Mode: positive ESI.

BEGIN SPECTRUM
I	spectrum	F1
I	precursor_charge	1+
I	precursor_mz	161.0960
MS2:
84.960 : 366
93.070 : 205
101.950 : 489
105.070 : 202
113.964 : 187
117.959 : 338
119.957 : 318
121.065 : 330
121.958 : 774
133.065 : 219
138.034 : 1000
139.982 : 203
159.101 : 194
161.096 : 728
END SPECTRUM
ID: Tentative composition C11H13O+. The call may need more than this one scan. Some main peaks are unassigned, so the spectrum may be mixed. tR 36.9 min.

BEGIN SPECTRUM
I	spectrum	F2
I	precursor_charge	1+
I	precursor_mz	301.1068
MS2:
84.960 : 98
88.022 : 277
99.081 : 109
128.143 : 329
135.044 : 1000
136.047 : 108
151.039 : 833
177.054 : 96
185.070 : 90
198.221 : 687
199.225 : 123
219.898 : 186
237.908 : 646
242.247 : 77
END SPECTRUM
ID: Ion C17H17O5+, likely [M+H]+ of C17H16O5; structure open. Some main peaks are unassigned, so the spectrum may be mixed. tR 36.9 min.

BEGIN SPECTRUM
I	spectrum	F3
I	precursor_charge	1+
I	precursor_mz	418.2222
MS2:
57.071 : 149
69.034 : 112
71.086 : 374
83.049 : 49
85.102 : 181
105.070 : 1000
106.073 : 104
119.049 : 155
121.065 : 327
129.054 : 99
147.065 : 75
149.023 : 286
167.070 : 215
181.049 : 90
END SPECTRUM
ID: Tentative composition C23H32NO6+. tR 37.0 min.
Assigned peaks: 181.049 C9H9O4+ | 167.070 C9H11O3+ | 149.023 C8H5O3+ | 147.065 C6H11O4+ | 129.054 C6H9O3+ | 121.065 C8H9O+ | 119.049 C8H7O+ | 105.070 C8H9+ | 85.102 C6H13+ | 83.049 C5H7O+ | 71.086 C5H11+ | 69.034 C4H5O+ | 57.071 C4H9+

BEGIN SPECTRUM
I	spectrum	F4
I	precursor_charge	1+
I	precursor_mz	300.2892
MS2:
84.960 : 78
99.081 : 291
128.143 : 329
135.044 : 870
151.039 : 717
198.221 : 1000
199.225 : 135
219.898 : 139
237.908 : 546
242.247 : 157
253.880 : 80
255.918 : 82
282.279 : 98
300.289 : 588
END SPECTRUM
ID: Ion C18H38NO2+, likely [M+H]+ of C18H37NO2; structure open. tR 37.0 min.

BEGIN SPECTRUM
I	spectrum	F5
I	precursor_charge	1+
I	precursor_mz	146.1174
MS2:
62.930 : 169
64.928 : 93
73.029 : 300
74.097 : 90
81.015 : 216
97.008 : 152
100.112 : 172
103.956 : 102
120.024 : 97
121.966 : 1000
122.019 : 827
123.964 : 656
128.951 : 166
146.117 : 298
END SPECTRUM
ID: Tentative composition C7H16NO2+. Some main peaks are unassigned, so the spectrum may be mixed. tR 37.0 min.

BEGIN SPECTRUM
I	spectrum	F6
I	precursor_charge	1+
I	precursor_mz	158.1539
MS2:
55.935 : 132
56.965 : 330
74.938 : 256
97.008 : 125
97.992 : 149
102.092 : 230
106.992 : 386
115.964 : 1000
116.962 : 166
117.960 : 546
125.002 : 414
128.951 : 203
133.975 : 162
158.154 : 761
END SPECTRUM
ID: Tentative composition C9H20NO+. The call may need more than this one scan. Some main peaks are unassigned, so the spectrum may be mixed. tR 37.0 min.

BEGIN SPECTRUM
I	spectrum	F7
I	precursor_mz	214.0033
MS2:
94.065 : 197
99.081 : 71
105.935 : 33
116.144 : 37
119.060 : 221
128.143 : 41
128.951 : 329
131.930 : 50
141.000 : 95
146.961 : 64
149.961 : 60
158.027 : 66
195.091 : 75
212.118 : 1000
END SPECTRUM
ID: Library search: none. Formula: undetermined. tR 37.0 min.

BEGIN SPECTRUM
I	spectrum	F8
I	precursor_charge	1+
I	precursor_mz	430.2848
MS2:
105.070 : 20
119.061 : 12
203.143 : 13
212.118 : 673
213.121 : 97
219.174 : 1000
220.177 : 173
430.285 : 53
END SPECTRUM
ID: Tentative composition C28H36N3O+. tR 37.0 min.
Possible structures for C28H35N3O [M+H]+ (probability): CC(C)(C)c1cc(CNC(=Nc2ccccc2)Nc2ccccc2)cc(C(C)(C)C)c1O (in silico) 13% | other 87%
Assigned peaks: 430.285 C28H36N3O+ (precursor) | 219.174 C15H23O+ | 212.118 C13H14N3+

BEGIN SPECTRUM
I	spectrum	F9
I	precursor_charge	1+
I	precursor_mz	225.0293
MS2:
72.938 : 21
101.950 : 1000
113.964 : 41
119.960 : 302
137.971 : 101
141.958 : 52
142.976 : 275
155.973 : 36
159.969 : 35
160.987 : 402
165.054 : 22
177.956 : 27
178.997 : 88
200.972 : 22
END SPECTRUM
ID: Reads as inorganic or metal-containing ion. tR 37.0 min.

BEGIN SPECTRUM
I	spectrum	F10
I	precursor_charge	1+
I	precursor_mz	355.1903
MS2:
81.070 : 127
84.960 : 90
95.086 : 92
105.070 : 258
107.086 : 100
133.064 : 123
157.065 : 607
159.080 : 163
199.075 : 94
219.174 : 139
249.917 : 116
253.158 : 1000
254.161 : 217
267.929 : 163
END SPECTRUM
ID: Ion C22H27O4+, likely [M+H]+ of C22H26O4; structure open. Class: Steroids and steroid derivatives. tR 37.0 min.
Possible structures for C22H26O4 [M+H]+ (probability): CC(=O)Oc1ccc2c(c1)CCC1C2=CCC2(C)C(OC(C)=O)CCC12 22% | other 78%
Assigned peaks: 219.174 C15H23O+ | 199.075 C13H11O2+ | 159.080 C11H11O+ | 157.065 C11H9O+ | 133.064 C9H9O+ | 107.086 C8H11+ | 105.070 C8H9+ | 95.086 C7H11+ | 81.070 C6H9+

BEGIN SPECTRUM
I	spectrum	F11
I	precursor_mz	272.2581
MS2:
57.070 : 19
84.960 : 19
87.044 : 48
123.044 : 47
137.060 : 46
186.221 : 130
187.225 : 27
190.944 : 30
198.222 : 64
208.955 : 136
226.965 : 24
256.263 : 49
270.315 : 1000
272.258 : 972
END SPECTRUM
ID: Tentative composition C16H34NO2+. tR 37.0 min.

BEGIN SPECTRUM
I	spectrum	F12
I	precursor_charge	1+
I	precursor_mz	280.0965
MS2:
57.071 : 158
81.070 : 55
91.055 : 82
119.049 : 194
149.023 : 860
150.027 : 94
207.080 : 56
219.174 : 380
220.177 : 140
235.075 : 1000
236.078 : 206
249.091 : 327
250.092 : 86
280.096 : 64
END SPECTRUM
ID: Tentative composition C17H14NO3+. tR 37.0 min.
Assigned peaks: 280.096 C17H14NO3+ (precursor) | 235.075 C16H11O2+ loss of CH3NO | 207.080 C15H11O+ loss of C2H3NO2 | 149.023 C8H5O3+ | 119.049 C8H7O+ | 91.055 C7H7+

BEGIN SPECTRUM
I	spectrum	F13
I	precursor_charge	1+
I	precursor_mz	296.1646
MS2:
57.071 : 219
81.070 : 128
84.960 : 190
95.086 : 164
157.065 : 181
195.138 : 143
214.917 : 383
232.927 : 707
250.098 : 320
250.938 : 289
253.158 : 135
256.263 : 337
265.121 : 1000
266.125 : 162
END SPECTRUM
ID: Composition C19H22NO2+; not identified further. tR 37.0 min.

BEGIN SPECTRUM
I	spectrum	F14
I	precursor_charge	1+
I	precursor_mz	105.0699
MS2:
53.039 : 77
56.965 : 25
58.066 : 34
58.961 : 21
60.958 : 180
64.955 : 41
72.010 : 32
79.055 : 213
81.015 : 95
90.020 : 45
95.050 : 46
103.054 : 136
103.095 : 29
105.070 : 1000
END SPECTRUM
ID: Composition C8H9+; not identified further. tR 37.1 min.

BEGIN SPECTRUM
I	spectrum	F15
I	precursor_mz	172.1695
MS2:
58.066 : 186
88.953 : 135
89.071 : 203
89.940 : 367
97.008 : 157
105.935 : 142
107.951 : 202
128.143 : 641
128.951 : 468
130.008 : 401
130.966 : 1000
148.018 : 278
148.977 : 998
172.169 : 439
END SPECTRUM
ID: Ion C10H22NO+, likely [M+H]+ of C10H21NO; structure open. Some main peaks are unassigned, so the spectrum may be mixed. tR 37.1 min.

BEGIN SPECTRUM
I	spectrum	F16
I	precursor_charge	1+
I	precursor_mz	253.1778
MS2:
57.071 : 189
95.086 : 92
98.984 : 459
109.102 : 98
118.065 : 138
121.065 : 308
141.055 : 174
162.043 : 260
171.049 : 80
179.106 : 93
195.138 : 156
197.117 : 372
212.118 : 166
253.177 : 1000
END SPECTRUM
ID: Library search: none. Formula: undetermined. Fragments with one fitting formula: 141.055 C7H9O3+. tR 37.1 min.

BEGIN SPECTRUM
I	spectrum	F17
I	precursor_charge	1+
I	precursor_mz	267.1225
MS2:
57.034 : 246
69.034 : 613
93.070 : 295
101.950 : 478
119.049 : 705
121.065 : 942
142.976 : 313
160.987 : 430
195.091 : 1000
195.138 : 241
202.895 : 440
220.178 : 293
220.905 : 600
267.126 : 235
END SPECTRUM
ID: Ion C14H19O5+, likely [M+H]+ of C14H18O5; structure open. tR 37.2 min.
Assigned peaks: 267.126 C14H19O5+ (precursor) | 195.138 C12H19O2+ loss of C2O3 | 121.065 C8H9O+ | 119.049 C8H7O+ | 93.070 C7H9+ | 69.034 C4H5O+ | 57.034 C3H5O+

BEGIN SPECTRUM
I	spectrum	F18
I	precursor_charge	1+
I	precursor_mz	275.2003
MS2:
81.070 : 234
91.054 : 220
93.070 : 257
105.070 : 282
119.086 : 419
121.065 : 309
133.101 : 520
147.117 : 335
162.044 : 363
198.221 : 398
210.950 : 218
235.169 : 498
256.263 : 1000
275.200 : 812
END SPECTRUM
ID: Composition C18H27O2+; not identified further. tR 37.2 min.
Assigned peaks: 275.200 C18H27O2+ (precursor) | 235.169 C15H23O2+ loss of C3H4 | 147.117 C11H15+ | 133.101 C10H13+ | 121.065 C8H9O+ | 119.086 C9H11+ | 105.070 C8H9+ | 93.070 C7H9+ | 91.054 C7H7+ | 81.070 C6H9+

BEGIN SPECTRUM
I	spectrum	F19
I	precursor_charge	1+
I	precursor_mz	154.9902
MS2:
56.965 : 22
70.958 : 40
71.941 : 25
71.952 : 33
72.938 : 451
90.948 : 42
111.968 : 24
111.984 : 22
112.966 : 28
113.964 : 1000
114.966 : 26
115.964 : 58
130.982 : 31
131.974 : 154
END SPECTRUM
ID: Reads as inorganic or metal-containing ion. tR 37.2 min.

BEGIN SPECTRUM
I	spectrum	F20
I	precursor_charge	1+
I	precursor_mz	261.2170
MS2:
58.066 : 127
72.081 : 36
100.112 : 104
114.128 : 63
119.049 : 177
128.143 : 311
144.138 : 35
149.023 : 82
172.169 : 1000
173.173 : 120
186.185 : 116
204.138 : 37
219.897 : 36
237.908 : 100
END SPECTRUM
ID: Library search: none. Ranked ion formulas (unconfirmed): C13H29N2O3+ (score 0.47, explains 48%). Losses from the precursor: C2H5NO2 to 186.185. Fragments with one fitting formula: 128.143 C8H18N+, 114.128 C7H16N+, 100.112 C6H14N+. tR 37.2 min.

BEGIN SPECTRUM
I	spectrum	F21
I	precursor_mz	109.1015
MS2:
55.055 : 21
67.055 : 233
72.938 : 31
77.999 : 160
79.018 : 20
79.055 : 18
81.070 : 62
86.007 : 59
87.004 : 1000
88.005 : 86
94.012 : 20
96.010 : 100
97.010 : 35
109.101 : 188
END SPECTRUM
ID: Composition C8H13+; not identified further. Possibly formed in the source. Some main peaks are unassigned, so the spectrum may be mixed. tR 37.2 min.

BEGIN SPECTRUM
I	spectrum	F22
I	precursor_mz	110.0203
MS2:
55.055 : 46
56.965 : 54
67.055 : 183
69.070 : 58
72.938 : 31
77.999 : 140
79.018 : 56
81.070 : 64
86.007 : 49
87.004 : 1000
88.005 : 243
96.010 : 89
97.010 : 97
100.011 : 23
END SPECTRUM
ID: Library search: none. Formula: undetermined. tR 37.2 min.

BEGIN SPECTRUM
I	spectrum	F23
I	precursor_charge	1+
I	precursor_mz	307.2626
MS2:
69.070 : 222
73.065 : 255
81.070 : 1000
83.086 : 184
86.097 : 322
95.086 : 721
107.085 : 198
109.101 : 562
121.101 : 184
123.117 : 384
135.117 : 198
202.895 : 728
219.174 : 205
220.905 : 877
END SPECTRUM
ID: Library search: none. Formula: undetermined. Fragments with one fitting formula: 135.117 C10H15+, 123.117 C9H15+, 121.101 C9H13+, 109.101 C8H13+, 107.085 C8H11+, 95.086 C7H11+, 86.097 C5H12N+, 83.086 C6H11+, 81.070 C6H9+, 73.065 C4H9O+, 69.070 C5H9+. Possible markers: 86.097 (leucine or isoleucine immonium). tR 37.2 min.

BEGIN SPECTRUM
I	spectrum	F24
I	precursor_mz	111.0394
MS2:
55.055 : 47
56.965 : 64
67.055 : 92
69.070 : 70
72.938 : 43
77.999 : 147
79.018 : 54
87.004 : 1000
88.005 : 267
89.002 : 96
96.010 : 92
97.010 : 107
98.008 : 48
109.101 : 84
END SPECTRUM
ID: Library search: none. Formula: undetermined. tR 37.2 min.

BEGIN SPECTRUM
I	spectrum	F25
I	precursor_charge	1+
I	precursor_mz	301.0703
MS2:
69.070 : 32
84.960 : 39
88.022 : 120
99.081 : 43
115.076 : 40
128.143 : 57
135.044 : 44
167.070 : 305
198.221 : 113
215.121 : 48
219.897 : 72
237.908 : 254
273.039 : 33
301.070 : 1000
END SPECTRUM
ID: Tentative composition C16H13O6+. tR 37.3 min.

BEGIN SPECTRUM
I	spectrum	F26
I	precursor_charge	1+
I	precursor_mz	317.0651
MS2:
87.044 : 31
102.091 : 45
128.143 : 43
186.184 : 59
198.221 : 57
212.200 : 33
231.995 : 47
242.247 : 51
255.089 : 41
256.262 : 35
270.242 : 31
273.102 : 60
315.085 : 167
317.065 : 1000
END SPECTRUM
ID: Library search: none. Formula: undetermined. Fragments with one fitting formula: 102.091 C5H12NO+, 87.044 C4H7O2+. tR 37.3 min.

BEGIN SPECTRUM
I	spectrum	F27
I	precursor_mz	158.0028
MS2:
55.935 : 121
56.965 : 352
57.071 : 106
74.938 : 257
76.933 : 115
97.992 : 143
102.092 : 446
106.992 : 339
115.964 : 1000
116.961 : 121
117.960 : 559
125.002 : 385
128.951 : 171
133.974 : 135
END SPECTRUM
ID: Reads as inorganic or metal-containing ion. tR 37.3 min.

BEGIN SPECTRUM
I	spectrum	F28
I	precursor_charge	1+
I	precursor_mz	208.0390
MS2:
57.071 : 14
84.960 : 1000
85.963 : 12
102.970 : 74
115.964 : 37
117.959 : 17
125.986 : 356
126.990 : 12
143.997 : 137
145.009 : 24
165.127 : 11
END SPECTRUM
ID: Reads as inorganic or metal-containing ion. tR 37.3 min.

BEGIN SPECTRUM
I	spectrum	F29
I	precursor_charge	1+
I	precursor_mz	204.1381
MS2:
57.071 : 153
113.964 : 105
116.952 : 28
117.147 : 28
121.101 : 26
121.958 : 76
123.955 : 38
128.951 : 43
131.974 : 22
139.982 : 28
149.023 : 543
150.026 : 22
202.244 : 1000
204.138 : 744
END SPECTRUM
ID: Tentative composition C13H18NO+. The call may need more than this one scan. Some main peaks are unassigned, so the spectrum may be mixed. tR 37.3 min.

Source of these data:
Sample origin: Nelumbo nucifera
Acquired on: Q Exactive
Study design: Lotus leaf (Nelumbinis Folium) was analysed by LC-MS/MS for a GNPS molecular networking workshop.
Material: leaf
Method: Q Exactive
Study: Workshop molecular network
Keywords: Lotus leaf (Nelumbinis Folium), GNPS
Repository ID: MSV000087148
